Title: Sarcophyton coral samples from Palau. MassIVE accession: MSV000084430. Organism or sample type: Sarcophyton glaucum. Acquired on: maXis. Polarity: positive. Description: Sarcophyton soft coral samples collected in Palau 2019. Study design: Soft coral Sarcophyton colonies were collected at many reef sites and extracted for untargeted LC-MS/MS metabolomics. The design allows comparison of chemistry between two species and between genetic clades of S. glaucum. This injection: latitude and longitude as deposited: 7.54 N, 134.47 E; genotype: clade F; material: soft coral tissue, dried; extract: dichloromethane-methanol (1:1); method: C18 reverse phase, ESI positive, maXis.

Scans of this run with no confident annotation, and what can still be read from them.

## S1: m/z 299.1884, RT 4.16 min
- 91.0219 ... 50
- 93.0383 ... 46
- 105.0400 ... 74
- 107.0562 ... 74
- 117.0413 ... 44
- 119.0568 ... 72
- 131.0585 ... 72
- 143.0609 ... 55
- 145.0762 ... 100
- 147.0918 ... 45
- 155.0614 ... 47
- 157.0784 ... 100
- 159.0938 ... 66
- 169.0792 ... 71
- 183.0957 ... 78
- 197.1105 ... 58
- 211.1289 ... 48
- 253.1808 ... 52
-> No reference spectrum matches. No formula scored well. Small ions: 147.0918 C9H11N2+, 145.0762 C9H9N2+, 143.0609 C9H7N2+.

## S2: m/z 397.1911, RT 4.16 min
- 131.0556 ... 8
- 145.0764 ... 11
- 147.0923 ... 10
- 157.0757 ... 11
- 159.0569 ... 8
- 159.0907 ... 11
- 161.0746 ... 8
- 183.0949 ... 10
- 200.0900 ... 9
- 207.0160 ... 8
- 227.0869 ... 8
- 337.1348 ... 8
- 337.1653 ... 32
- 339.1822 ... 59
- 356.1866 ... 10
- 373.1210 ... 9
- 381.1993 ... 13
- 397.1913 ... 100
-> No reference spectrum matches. No formula scored well. Small ions: 157.0757 C10H9N2+, 147.0923 C9H11N2+, 145.0764 C9H9N2+.

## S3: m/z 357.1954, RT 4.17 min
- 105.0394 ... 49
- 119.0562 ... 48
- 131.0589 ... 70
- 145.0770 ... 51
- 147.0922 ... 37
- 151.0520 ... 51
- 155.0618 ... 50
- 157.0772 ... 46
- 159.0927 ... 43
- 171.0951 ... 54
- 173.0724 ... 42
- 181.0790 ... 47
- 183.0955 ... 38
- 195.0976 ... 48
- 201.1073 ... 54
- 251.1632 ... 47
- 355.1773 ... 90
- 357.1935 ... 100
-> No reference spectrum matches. No formula scored well. Small ions: 147.0922 C9H11N2+.

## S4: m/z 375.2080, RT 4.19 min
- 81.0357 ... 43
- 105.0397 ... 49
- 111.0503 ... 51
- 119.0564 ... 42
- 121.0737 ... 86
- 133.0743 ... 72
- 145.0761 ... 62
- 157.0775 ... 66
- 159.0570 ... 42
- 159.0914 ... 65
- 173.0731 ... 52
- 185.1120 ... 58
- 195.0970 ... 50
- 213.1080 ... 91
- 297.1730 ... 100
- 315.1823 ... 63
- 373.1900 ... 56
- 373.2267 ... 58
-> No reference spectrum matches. No formula scored well. Small ions: 159.0914 C10H11N2+, 145.0761 C9H9N2+. Commonly read as 159.0914 (tryptophan immonium), though other structures fit.

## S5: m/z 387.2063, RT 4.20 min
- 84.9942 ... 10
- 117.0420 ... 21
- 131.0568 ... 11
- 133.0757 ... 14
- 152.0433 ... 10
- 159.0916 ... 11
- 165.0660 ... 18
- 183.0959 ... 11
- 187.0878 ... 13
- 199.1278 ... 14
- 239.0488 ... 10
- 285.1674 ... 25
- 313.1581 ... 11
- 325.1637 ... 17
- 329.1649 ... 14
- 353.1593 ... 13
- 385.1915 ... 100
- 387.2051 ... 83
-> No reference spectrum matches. No formula scored well. Small ions: 159.0916 C10H11N2+, 133.0757 C8H9N2+.

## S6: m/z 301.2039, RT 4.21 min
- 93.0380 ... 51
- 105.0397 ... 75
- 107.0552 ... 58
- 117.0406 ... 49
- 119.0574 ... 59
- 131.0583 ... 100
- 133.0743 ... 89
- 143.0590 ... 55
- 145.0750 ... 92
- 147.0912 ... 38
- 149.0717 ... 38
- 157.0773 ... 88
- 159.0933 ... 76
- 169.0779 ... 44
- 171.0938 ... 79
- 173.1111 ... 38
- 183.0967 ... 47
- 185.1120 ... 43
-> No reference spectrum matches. No formula scored well.

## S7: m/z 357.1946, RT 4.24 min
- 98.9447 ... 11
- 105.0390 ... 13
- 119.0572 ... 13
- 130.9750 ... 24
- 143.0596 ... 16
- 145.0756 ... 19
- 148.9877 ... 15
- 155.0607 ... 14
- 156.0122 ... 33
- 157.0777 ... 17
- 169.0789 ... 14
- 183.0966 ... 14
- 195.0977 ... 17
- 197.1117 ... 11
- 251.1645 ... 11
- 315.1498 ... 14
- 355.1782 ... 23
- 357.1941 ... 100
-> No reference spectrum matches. No formula scored well. Small ions: 155.0607 C10H7N2+, 145.0756 C9H9N2+.

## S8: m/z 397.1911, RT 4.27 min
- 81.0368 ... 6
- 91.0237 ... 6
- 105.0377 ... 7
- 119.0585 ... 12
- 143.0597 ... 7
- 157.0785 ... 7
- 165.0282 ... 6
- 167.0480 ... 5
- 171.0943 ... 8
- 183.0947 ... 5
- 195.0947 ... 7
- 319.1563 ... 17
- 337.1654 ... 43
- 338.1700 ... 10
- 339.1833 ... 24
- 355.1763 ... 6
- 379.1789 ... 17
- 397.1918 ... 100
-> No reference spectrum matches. No formula scored well. Precursor loses H2O to 379.1789.

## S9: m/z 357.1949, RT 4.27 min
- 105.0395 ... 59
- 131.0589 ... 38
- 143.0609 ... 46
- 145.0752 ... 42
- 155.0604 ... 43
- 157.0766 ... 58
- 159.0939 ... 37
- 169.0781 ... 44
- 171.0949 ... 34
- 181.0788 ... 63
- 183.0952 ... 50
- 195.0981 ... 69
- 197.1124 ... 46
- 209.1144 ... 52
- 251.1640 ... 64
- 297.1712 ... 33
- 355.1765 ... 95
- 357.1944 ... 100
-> Likely iron adduct ion: FeC15H36NO3Na+. A better scan would help confirm this.

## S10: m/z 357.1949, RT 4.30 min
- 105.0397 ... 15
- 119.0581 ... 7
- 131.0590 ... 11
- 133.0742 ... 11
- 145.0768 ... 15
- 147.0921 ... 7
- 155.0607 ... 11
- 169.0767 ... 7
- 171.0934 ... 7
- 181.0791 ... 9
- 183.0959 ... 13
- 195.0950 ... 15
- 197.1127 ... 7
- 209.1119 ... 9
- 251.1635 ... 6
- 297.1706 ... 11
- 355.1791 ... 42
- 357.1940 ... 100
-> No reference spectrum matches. No formula scored well. Small ions: 169.0767 C11H9N2+, 155.0607 C10H7N2+, 147.0921 C9H11N2+.

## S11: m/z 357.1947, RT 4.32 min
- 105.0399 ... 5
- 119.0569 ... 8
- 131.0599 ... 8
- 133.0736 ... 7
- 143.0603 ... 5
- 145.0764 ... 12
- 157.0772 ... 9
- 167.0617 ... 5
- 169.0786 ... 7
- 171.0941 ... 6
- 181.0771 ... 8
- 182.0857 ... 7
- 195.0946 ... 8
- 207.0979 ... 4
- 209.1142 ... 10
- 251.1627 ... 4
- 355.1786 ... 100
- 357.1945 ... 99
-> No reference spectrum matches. No formula scored well. Small ions: 145.0764 C9H9N2+, 131.0599 C8H7N2+.

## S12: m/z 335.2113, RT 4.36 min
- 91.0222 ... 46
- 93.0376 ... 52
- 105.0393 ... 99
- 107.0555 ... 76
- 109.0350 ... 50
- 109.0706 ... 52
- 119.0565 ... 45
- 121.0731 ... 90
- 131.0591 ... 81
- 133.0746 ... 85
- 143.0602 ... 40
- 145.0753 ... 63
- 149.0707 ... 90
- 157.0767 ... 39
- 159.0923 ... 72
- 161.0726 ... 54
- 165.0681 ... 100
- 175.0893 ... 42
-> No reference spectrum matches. No formula scored well. Small ions: 159.0923 C10H11N2+, 143.0602 C9H7N2+. Commonly read as 159.0923 (tryptophan immonium), though other structures fit.

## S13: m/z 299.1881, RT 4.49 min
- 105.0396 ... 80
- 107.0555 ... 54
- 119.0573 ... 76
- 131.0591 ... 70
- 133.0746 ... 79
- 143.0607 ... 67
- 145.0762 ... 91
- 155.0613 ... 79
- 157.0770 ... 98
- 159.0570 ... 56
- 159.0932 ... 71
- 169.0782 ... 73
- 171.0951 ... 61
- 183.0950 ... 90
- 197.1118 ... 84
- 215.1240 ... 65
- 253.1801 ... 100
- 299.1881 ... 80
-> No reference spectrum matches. No formula scored well. Small ions: 145.0762 C9H9N2+, 143.0607 C9H7N2+.

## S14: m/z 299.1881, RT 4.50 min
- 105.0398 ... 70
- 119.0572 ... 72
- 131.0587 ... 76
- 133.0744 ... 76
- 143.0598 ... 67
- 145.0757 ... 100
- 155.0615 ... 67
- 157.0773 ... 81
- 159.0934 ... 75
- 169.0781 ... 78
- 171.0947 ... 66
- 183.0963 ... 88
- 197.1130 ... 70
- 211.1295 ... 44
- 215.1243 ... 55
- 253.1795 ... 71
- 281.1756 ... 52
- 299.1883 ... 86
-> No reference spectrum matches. No formula scored well. Small ions: 145.0757 C9H9N2+.

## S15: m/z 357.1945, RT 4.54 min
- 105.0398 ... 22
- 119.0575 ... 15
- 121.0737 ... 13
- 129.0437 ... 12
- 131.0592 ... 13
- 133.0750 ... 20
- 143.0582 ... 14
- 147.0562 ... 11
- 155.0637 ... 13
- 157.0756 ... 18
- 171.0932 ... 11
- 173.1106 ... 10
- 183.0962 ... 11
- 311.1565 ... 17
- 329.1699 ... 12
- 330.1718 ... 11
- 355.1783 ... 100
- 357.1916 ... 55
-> Tentative composition C19H25N4O3+. This ion alone may not settle the call.

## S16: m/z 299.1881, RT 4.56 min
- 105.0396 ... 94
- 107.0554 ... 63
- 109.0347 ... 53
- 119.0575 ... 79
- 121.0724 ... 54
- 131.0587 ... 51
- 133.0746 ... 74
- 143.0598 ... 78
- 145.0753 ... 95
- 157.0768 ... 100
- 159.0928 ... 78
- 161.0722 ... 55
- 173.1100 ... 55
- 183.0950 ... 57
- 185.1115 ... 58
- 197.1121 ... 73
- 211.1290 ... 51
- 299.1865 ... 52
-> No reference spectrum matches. No formula scored well.

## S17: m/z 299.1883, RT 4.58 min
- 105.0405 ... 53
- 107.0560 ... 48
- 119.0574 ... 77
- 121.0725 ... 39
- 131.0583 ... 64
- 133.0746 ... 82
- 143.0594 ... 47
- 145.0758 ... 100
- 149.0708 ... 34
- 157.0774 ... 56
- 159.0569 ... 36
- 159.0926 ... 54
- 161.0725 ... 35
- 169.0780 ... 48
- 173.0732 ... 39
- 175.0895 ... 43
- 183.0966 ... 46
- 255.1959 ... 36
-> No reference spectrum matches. No formula scored well. Small ions: 145.0758 C9H9N2+.

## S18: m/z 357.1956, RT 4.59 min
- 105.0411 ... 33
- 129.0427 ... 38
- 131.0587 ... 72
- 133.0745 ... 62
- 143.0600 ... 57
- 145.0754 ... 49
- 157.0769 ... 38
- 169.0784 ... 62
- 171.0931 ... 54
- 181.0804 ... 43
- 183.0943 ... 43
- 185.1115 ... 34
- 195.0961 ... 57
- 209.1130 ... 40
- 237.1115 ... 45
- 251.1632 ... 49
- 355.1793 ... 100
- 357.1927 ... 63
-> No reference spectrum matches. No formula scored well. Small ions: 143.0600 C9H7N2+.

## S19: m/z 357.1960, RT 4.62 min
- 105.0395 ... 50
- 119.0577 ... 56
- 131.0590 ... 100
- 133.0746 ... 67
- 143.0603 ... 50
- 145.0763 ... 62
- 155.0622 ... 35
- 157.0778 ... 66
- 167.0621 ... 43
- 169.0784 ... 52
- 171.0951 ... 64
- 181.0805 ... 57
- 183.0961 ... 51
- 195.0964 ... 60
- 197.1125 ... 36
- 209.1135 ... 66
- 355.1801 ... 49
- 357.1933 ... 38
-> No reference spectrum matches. No formula scored well. Small ions: 145.0763 C9H9N2+, 143.0603 C9H7N2+.

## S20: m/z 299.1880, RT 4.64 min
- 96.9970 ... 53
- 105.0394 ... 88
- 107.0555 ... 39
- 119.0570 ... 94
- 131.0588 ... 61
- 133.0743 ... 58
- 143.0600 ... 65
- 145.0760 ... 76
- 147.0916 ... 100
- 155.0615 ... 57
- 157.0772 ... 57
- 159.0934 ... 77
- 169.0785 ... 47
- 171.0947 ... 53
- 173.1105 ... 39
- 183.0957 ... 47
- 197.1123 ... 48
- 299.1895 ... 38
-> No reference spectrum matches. No formula scored well. Small ions: 147.0916 C9H11N2+, 145.0760 C9H9N2+, 143.0600 C9H7N2+.

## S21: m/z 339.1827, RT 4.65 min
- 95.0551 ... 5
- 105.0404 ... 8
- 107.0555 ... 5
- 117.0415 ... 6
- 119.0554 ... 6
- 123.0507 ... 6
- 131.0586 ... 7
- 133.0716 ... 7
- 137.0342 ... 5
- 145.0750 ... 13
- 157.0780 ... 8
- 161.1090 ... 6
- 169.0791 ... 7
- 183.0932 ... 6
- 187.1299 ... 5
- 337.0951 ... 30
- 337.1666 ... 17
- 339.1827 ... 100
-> Tentative composition C19H23N4O2+. A better scan would help confirm this.

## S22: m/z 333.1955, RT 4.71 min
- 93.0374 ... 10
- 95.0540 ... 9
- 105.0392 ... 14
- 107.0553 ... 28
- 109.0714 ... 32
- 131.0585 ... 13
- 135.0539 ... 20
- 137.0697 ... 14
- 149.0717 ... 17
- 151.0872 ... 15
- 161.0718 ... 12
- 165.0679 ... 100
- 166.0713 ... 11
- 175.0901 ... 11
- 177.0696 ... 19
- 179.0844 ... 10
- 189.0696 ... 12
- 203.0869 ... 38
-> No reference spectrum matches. No formula scored well.

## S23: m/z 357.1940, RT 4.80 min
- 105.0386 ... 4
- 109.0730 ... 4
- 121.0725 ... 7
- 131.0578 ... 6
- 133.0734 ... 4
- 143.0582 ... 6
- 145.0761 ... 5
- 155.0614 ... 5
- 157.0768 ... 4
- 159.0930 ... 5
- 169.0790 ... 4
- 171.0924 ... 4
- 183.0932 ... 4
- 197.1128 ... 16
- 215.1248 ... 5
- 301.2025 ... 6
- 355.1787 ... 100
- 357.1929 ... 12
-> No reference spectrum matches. Candidate ion formulas, none certain: C17H30N2O4P+ 0.60. Top candidate: [M+H]+ of C17H29N2O4P. If C17H30N2O4P+: fragment formulas: 145.0761 C9H9N2+, 143.0582 C2H12N2O3P+.

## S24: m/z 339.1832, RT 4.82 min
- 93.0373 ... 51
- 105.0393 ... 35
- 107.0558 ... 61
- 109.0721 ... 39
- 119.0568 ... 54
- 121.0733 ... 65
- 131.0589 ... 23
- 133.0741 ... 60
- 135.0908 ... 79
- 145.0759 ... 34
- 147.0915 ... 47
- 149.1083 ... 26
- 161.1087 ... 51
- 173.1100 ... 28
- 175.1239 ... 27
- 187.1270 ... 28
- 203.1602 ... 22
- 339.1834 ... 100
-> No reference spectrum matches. No formula scored well. Small ions: 147.0915 C9H11N2+, 145.0759 C9H9N2+.

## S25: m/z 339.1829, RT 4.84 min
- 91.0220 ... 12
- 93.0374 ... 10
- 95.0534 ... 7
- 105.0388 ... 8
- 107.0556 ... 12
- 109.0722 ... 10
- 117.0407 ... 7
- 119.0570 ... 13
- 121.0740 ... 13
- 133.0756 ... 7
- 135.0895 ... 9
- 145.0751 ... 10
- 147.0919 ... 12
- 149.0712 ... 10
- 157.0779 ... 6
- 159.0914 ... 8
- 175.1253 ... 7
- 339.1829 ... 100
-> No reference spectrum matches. No formula scored well. Small ions: 159.0914 C10H11N2+, 147.0919 C9H11N2+, 133.0756 C8H9N2+. Commonly read as 159.0914 (tryptophan immonium), though other structures fit.
